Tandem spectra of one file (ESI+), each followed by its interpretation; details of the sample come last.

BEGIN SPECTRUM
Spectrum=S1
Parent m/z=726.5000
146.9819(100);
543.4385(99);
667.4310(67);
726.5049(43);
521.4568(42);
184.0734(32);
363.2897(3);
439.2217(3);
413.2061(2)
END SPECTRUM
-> Ion C38H74NNaO8P+, likely [M+Na]+ of C38H74NO8P; structure open. Class: Glycerophospholipids. Retention 48.0 min.
Assigned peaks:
  m/z 726.5049 precursor
  m/z 667.4310 C35H65NaO8P+ (C3H9N lost)
  m/z 146.9819 C2H5NaO4P+

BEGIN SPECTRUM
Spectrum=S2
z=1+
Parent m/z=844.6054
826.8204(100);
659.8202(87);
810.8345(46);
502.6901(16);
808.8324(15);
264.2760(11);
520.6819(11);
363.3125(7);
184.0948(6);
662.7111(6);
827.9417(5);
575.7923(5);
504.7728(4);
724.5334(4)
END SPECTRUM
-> Tentative composition C46H87NO10P+. This scan alone may not settle the call. Much of the strong signal is not assigned to this ion. Retention 47.2 min.

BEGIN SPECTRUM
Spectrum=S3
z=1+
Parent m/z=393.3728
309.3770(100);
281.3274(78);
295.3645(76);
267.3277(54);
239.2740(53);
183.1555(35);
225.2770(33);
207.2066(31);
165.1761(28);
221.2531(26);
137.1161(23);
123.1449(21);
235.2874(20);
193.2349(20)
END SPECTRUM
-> Tentative composition C26H49O2+. This scan alone may not settle the call. Much of the strong signal is not assigned to this ion. Retention 46.9 min.

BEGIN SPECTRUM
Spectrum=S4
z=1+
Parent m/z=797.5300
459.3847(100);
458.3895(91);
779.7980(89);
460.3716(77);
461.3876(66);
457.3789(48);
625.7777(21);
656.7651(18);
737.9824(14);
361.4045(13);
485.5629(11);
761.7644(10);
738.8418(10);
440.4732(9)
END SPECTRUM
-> Tentative composition C44H78O10P+. Retention 46.8 min.
Assigned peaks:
  m/z 459.3847 C30H51O3+
  m/z 457.3789 C27H54O3P+

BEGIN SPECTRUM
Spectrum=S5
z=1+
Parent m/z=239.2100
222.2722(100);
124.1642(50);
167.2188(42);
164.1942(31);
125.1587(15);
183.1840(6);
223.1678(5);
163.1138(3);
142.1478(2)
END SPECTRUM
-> The ion is C14H27N2O+. This scan alone may not settle the call. Much of the strong signal is not assigned to this ion. Retention 47.9 min.

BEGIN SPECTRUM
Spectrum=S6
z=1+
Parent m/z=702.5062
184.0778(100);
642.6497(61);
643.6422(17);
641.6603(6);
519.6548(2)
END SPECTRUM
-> Tentative composition C38H73NO8P+. This scan alone may not settle the call. Much of the strong signal is not assigned to this ion. Retention 46.9 min.

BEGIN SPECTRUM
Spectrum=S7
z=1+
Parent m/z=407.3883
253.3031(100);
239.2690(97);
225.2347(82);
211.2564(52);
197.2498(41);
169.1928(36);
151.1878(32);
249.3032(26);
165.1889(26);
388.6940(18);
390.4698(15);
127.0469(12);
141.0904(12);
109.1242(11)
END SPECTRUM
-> The ion is C27H51O2+. This scan alone may not settle the call. Much of the strong signal is not assigned to this ion. Retention 47.6 min.

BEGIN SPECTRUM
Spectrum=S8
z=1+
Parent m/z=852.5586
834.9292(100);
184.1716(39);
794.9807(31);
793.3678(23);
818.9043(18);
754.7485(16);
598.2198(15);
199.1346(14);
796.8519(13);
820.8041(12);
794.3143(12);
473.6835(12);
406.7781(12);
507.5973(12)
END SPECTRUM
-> Tentative composition C43H83NO13P+. Much of the strong signal is not assigned to this ion. Retention 47.7 min.

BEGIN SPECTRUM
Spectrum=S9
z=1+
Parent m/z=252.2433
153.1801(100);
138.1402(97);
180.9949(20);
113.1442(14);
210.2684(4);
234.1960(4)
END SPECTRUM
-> The ion is C15H30N3+. This scan alone may not settle the call. Much of the strong signal is not assigned to this ion. Retention 46.9 min.

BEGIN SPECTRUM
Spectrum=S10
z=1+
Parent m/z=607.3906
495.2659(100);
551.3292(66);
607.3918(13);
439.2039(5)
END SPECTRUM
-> Tentative composition C38H56O4P+. Retention 47.2 min.
Assigned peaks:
  m/z 607.3918 precursor
  m/z 551.3292 C34H48O4P+ (C4H8 lost)
  m/z 495.2659 C30H40O4P+ (C8H16 lost)
  m/z 439.2039 C26H32O4P+ (C12H24 lost)
Structure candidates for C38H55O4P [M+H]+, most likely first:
  14% CC(C)(C)c1ccc(OP(=O)(Oc2ccc(C(C)(C)C)cc2C(C)(C)C)Oc2ccc(C(C)(C)C)cc2C(C)(C)C)cc1 (in silico)
  86% not listed

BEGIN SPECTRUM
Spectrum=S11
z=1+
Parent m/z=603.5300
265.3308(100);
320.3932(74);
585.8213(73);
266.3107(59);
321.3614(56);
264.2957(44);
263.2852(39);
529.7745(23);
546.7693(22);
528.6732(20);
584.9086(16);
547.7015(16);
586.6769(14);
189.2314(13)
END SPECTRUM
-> Tentative composition C39H71O4+. This scan alone may not settle the call. Retention 47.8 min.

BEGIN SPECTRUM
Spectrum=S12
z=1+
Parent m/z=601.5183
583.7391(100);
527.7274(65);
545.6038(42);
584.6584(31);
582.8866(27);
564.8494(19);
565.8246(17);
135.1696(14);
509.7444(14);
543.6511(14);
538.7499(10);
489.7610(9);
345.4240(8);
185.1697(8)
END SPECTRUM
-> Tentative composition C39H69O4+. This scan alone may not settle the call. Retention 47.3 min.

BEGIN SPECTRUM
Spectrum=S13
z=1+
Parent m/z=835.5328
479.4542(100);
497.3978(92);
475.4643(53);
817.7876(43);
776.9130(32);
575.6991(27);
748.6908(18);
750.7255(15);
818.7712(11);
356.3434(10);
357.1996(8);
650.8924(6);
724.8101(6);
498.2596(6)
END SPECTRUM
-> Tentative composition C48H76NaO10+. This scan alone may not settle the call. Retention 46.7 min.

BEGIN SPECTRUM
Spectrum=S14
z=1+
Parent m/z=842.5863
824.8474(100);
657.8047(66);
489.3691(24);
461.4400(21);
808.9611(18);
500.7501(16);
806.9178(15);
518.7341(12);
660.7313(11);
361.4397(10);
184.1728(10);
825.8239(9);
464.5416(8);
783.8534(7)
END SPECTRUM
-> Tentative composition C46H85NO10P+. This scan alone may not settle the call. Much of the strong signal is not assigned to this ion. Retention 47.5 min.

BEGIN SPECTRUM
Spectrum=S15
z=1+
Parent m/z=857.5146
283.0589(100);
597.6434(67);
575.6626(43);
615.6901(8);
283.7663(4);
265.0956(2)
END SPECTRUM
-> Tentative composition C43H79NaO13P+. This scan alone may not settle the call. Much of the strong signal is not assigned to this ion. Retention 46.8 min.

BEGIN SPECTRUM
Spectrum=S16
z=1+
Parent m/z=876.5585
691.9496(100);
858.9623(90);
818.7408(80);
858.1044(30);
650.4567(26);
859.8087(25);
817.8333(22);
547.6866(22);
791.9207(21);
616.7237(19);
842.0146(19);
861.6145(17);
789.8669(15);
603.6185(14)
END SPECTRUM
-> Tentative composition C45H83NO13P+. Much of the strong signal is not assigned to this ion. Retention 46.7 min.

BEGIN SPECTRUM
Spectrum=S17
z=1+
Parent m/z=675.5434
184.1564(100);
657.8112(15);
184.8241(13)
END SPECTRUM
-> Tentative composition C37H76N2O6P+. Retention 46.8 min.

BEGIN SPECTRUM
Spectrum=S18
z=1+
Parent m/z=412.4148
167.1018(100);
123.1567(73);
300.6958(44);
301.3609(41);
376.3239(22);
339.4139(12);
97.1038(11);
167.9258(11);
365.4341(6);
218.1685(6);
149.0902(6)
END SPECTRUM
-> Tentative composition C26H54NO2+. This scan alone may not settle the call. Much of the strong signal is not assigned to this ion. Retention 47.5 min.

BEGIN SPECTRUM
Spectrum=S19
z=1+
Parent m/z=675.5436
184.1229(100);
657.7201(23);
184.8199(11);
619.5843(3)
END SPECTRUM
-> Tentative composition C37H76N2O6P+. This scan alone may not settle the call. Retention 47.9 min.

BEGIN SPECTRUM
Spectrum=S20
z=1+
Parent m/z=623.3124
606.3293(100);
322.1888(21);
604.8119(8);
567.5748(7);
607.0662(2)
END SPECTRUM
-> Tentative composition C38H43N2O6+. Much of the strong signal is not assigned to this ion. Retention 47.5 min.

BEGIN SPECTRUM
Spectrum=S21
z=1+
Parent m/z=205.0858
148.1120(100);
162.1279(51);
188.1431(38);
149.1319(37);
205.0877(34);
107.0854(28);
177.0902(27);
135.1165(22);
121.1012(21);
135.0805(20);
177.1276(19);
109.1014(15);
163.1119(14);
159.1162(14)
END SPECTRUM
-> Tentative composition C12H13O3+. This spectrum alone may not be enough to confirm it. Retention 46.9 min.

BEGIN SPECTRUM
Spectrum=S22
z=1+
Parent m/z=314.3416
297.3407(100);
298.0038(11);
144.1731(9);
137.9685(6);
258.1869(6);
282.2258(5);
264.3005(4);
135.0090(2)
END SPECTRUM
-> Tentative composition C20H44NO+. Retention 47.9 min.
Structure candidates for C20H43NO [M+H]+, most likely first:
  18% Paecilaminol, CCC(C)CC(C)CCCCCCCCCCC(O)C(C)N
  82% not listed

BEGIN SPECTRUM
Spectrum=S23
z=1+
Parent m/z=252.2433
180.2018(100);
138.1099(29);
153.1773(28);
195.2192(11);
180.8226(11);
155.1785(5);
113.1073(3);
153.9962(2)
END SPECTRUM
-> The ion is C15H30N3+. This scan alone may not settle the call. Much of the strong signal is not assigned to this ion. Retention 47.9 min.

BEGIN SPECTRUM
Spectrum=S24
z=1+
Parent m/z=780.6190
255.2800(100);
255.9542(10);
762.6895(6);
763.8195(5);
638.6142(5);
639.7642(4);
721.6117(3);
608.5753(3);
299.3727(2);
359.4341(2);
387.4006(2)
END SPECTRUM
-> Tentative composition C42H86NO11+. This scan alone may not settle the call. Much of the strong signal is not assigned to this ion. Retention 47.4 min.

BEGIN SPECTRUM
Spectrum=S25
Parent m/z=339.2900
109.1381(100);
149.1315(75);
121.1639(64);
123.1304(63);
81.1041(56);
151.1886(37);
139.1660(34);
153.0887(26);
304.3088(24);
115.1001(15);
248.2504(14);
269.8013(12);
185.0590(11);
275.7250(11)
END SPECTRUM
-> The ion is C21H39O3+. This scan alone may not settle the call. Much of the strong signal is not assigned to this ion. Retention 47.0 min.

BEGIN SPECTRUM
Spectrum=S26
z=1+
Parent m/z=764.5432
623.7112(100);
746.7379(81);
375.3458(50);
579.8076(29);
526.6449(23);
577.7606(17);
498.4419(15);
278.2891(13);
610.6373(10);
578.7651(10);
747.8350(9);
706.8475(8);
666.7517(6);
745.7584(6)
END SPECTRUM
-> Tentative composition C40H79NO10P+. Much of the strong signal is not assigned to this ion. Retention 47.4 min.

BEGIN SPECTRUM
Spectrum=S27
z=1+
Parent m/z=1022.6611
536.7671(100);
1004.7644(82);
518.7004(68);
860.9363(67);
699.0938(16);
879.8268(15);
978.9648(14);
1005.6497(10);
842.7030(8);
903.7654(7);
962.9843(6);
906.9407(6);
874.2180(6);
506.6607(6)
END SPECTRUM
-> Tentative composition C52H96NO18+. This scan alone may not settle the call. Much of the strong signal is not assigned to this ion. Retention 47.6 min.

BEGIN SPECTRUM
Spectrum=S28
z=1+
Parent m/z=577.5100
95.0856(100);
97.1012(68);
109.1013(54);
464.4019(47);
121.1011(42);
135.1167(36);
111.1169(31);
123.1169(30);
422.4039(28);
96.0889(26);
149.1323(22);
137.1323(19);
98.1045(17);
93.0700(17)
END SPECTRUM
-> By mass alone: 149.1323 C11H17+, 137.1323 C10H17+, 135.1167 C10H15+, 123.1169 C9H15+, 121.1011 C9H13+, 111.1169 C8H15+, 109.1013 C8H13+, 97.1012 C7H13+, 95.0856 C7H11+, 93.0700 C7H9+. No confident formula. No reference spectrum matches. Retention 46.9 min.

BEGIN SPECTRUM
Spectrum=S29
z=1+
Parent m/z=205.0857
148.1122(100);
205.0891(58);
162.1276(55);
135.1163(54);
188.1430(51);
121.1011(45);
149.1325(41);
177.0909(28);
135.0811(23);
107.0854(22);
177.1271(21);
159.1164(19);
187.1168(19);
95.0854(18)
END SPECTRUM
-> Tentative composition C12H13O3+. This spectrum alone may not be enough to confirm it. Retention 47.9 min.

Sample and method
Organism or sample type: Homo sapiens
Acquired on: LTQ Orbitrap Velos
Material: primary human airway epithelial cells
Time: 12 h
Treatment: mock infection
Method: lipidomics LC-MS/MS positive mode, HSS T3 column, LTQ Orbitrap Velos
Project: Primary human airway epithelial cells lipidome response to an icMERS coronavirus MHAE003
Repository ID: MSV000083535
